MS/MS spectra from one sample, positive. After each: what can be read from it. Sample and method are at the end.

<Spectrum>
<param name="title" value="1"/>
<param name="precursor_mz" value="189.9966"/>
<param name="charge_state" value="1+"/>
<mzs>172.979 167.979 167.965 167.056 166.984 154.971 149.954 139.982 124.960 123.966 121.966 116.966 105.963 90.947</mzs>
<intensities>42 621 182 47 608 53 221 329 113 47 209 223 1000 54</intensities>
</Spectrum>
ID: Likely inorganic or metal-containing ion. Confidence 0.80. tR 9 s.

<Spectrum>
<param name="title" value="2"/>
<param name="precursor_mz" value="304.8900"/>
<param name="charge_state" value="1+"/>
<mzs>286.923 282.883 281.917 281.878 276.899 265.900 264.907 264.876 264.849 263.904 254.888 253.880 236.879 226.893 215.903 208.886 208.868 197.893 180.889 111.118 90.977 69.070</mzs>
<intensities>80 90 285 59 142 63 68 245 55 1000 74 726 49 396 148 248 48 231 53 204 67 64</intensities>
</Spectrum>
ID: Likely inorganic or metal-containing ion. Confidence 0.80. tR 10 s.

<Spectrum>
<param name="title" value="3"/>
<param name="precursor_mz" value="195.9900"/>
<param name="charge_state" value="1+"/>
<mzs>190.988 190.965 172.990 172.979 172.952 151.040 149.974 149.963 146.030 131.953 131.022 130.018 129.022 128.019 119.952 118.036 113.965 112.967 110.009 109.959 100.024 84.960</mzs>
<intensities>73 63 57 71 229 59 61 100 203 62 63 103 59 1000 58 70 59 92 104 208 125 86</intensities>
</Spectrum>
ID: Likely inorganic or metal-containing ion. A better scan would help confirm this. Confidence 0.78. tR 13 s.

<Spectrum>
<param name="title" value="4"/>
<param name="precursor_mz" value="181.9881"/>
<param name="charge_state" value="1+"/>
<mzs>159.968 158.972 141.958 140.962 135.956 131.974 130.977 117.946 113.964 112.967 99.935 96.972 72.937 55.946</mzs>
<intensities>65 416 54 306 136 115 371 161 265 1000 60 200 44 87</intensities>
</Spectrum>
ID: Likely inorganic or metal-containing ion. Confidence 0.80. tR 14 s.

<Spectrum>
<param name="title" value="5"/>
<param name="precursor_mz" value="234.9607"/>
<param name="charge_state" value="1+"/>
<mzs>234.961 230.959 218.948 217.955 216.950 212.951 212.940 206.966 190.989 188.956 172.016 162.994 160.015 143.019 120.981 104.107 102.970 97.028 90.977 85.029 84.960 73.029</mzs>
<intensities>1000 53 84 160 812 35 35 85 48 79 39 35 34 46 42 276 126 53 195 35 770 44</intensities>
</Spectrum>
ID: Likely inorganic or metal-containing ion. Confidence 0.80. tR 14 s.

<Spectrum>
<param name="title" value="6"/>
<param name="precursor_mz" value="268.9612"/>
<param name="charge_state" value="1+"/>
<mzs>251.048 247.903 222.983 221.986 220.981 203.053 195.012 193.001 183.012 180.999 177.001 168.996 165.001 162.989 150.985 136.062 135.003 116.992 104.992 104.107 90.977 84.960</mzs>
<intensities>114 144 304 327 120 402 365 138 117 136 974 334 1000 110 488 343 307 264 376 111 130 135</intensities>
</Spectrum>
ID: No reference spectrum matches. Formula: undetermined. tR 14 s.

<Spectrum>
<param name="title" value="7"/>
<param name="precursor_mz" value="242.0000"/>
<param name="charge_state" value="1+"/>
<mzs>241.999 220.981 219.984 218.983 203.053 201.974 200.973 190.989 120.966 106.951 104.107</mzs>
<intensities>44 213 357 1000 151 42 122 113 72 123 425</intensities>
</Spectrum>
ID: Likely inorganic or metal-containing ion. Confidence 0.80. tR 14 s.

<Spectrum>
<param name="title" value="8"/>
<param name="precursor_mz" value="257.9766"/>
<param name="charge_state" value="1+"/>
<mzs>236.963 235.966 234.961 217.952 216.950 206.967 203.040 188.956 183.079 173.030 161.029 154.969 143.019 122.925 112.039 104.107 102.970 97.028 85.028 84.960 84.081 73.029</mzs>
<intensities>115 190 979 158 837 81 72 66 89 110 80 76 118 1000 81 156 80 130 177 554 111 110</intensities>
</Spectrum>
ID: Likely inorganic or metal-containing ion. A better scan would help confirm this. Confidence 0.75. tR 14 s.

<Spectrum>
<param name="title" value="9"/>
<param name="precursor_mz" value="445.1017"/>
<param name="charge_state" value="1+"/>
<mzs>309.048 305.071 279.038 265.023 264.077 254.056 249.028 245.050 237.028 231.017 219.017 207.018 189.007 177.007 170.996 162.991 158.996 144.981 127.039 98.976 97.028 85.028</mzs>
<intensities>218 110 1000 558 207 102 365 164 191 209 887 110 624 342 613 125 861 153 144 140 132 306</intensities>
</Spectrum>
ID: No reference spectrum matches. Tentative formulas, best first: C16H21N4O9S+ (score 0.25, explains 100%). Small ions: 85.028 C4H5O2+. tR 15 s.

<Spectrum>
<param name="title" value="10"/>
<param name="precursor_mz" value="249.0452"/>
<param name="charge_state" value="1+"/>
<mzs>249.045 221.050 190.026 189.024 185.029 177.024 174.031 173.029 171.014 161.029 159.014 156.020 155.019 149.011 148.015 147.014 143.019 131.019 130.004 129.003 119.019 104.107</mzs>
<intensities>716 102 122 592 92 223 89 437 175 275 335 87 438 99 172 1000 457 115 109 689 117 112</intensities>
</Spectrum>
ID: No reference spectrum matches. Tentative formulas, best first: C6H9N4O7+ (score 0.10, explains 83%). Precursor loses CO to 221.050, C2H4O2 to 189.024. tR 15 s.

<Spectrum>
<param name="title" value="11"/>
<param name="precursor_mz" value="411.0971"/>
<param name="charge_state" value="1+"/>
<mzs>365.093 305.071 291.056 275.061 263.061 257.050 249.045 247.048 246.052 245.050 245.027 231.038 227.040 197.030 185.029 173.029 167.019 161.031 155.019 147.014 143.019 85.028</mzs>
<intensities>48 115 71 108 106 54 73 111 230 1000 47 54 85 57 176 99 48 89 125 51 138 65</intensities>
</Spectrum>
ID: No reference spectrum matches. Tentative formulas, best first: C16H19N4O7S+ (score 0.26, explains 100%). Small ions: 85.028 C4H5O2+. tR 16 s.

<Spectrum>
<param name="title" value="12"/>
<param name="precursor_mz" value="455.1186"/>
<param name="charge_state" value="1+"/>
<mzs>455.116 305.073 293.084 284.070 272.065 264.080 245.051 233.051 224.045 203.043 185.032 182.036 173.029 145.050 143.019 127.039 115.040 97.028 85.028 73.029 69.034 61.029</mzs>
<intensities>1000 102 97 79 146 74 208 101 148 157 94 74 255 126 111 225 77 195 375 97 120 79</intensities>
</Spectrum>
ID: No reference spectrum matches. Formula: undetermined. Small ions: 85.028 C4H5O2+, 73.029 C3H5O2+, 61.029 C2H5O2+. tR 17 s.

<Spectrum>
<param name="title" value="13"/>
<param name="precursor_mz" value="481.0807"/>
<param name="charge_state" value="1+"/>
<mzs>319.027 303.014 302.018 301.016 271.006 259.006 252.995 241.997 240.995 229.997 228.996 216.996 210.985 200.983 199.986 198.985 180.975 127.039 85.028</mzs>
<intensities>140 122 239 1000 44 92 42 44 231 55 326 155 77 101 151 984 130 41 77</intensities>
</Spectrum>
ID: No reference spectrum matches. Formula: undetermined. Precursor loses C6H10O5 to 319.027, C6H12O6 to 301.016. Small ions: 85.028 C4H5O2+. tR 17 s.

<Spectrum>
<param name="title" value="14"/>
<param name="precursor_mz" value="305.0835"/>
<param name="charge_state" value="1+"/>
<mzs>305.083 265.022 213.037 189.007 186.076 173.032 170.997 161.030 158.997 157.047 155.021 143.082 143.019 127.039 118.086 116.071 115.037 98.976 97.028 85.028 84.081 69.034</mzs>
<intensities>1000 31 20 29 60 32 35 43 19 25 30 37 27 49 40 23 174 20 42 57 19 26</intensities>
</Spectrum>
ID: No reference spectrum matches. Formula: undetermined. Small ions: 118.086 C5H12NO2+, 116.071 C5H10NO2+, 85.028 C4H5O2+, 84.081 C5H10N+. tR 18 s.

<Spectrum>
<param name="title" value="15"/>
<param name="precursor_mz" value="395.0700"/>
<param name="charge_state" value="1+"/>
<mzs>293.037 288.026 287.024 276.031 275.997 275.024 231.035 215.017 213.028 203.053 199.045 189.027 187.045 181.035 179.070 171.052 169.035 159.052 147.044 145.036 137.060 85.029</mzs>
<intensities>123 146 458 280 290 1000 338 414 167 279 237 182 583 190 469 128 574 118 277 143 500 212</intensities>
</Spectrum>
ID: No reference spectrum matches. Tentative formulas, best first: C14H16N2NaO10+ (score 0.19, explains 100%). Small ions: 85.029 C4H5O2+. tR 19 s.

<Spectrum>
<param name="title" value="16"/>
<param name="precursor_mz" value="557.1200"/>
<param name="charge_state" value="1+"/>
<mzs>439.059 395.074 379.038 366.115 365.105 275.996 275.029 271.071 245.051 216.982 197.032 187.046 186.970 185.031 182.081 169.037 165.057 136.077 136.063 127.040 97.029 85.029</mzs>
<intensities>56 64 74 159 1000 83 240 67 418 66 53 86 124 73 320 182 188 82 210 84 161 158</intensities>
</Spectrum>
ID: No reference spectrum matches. Formula: undetermined. Small ions: 97.029 C5H5O2+, 85.029 C4H5O2+. tR 20 s.

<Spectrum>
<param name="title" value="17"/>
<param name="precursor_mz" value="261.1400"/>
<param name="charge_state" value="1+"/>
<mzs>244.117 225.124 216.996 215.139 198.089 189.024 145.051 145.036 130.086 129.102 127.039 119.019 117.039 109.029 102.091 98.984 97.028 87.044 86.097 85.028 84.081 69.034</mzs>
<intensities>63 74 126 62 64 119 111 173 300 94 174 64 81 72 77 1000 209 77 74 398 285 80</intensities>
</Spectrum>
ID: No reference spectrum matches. Formula: undetermined. Small ions: 86.097 C5H12N+, 84.081 C5H10N+. tR 20 s.

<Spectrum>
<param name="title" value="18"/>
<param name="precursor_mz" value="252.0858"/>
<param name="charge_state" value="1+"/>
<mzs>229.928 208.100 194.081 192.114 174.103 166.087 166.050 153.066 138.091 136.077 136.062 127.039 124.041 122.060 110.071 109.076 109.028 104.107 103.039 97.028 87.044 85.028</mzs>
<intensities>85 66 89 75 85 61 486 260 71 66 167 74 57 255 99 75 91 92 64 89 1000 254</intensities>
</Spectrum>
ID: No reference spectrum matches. Tentative formulas, best first: C12H14NO5+ (score 0.49, explains 66%). Small ions: 109.076 C6H9N2+, 103.039 C4H7O3+, 87.044 C4H7O2+, 85.028 C4H5O2+. tR 20 s.

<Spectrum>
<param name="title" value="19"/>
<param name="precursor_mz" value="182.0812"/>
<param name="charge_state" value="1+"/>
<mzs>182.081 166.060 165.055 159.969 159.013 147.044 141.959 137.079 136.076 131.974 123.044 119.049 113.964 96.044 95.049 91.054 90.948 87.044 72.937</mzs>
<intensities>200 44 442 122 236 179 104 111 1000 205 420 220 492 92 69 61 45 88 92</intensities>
<label>"C9H12NO3+ (precursor)" "" "C9H9O3+" "" "" "C9H7O2+" "" "" "C8H10NO+ tyrosine immonium" "" "C7H7O2+" "C8H7O+" "" "C5H6NO+" "C6H7O+ (*c1ccc(O)cc1)" "C7H7+ benzyl/tropylium" "" "C4H7O2+" ""</label>
</Spectrum>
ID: [M+H]+ of C9H11NO3, probably Tyrosine, NC(Cc1ccc(O)cc1)C(=O)O. Confidence 0.76. tR 21 s.
Structure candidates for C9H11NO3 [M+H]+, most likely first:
- Tyrosine, NC(Cc1ccc(O)cc1)C(=O)O 76%
- something else 24%

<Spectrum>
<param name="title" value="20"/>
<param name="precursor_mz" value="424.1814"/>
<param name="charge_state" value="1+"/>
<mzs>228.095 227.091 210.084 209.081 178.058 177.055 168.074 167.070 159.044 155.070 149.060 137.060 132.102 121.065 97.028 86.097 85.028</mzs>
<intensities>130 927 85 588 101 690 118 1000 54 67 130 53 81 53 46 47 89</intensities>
<label>"" "C11H15O5+" "" "C11H13O4+" "" "C10H9O3+" "" "C9H11O3+" "C10H7O2+" "C8H11O3+" "C9H9O2+" "C8H9O2+" "" "C8H9O+" "C5H5O2+" "" "C4H5O2+"</label>
</Spectrum>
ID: [M+NH4]+ of C17H26O11; a weak lead is COc1cc(C(O)C(CO)OC2OC(CO)C(O)C(O)C2O)cc(OC)c1O or something close to it. Confidence 0.51. tR 21 s.
Structure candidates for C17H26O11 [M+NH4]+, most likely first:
- COc1cc(C(O)C(O)CO)cc(OC)c1OC1OC(CO)C(O)C(O)C1O 15%
- COc1cc(C(O)C(CO)OC2OC(CO)C(O)C(O)C2O)cc(OC)c1O 13%
- COc1cc(C(OC2OC(CO)C(O)C(O)C2O)C(O)CO)cc(OC)c1O 12%
- COc1cc(C(O)C(O)COC2OC(CO)C(O)C(O)C2O)cc(OC)c1O 3%
- something else 57%

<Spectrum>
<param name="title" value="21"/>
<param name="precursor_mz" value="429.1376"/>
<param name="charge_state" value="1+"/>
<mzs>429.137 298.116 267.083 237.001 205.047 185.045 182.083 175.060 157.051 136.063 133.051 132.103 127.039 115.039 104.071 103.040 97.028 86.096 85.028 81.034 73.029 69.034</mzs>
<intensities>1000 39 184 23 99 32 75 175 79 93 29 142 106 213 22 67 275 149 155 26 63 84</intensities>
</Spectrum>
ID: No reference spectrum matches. Formula: undetermined. Small ions: 115.039 C5H7O3+, 104.071 C4H10NO2+, 86.096 C5H12N+, 85.028 C4H5O2+, 73.029 C3H5O2+, 69.034 C4H5O+. tR 21 s.

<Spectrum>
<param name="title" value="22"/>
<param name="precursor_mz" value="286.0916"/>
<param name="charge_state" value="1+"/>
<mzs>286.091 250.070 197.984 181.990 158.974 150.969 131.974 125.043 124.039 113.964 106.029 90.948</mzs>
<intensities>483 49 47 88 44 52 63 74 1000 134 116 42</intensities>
<label>"C12H16NO7+ (precursor)" "C12H12NO5+" "" "" "" "" "" "" "C6H6NO2+" "" "C6H4NO+" ""</label>
</Spectrum>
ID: Likely formula C12H15NO7 ([M+H]+, ion C12H16NO7+). Confidence 0.88. tR 22 s.

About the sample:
Source: Homo sapiens
Acquired on: Q Exactive
Study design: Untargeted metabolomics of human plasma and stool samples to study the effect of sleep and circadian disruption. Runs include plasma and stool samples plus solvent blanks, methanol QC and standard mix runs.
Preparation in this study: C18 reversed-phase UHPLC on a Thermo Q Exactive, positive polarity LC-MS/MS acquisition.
Method: C18 RP-UHPLC, positive mode, Q Exactive
Material: feces
Data set: ONR HumanStudy
Tags: Sleep
Repository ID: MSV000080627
